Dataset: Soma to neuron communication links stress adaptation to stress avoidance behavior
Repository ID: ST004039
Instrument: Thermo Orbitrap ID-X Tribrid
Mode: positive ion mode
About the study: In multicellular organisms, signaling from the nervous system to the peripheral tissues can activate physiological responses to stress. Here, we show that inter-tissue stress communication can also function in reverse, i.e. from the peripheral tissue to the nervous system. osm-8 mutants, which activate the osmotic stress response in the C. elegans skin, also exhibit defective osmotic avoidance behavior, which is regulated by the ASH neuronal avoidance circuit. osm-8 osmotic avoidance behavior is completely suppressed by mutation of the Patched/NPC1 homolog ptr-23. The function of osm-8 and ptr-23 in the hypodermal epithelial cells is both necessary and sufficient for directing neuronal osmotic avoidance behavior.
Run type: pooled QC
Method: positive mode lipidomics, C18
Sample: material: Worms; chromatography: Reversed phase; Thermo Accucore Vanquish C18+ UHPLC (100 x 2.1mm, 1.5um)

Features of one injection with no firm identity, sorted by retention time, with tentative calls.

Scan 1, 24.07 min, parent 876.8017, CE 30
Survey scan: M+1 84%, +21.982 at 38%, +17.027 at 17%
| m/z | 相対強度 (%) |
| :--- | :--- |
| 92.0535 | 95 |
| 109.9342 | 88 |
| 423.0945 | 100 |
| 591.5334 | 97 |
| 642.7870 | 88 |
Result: Best ion formula, uncertain: C55H106NO6+. Much of the strong signal is not assigned to this ion.

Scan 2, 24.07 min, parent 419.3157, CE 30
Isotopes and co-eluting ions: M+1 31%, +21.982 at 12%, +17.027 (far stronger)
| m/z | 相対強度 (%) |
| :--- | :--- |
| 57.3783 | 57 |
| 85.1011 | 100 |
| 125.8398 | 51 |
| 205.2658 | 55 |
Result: Composition C26H43O4+; not identified further. This scan alone may not settle the call. Much of the strong signal is not assigned to this ion.

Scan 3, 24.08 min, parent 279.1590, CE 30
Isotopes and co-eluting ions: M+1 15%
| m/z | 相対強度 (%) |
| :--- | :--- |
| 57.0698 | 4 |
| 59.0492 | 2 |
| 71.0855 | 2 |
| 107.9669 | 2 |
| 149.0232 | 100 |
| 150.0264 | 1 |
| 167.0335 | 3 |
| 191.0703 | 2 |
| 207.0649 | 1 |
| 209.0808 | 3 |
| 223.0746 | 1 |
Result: [M+H]+ of C16H22O4; best candidate, uncertain: MEHP, CCCCC(CC)COC(=O)c1ccccc1C(=O)O. Likely class: Benzene and substituted derivatives.
Peak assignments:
  57.0698 C4H9+
  149.0232 C8H5O3+
Possible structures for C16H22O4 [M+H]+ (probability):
  MEHP, CCCCC(CC)COC(=O)c1ccccc1C(=O)O 0.65
  Octyl hydrogen phthalate, CCCCCCCCOC(=O)c1ccccc1C(=O)O 0.04
  something else 0.31
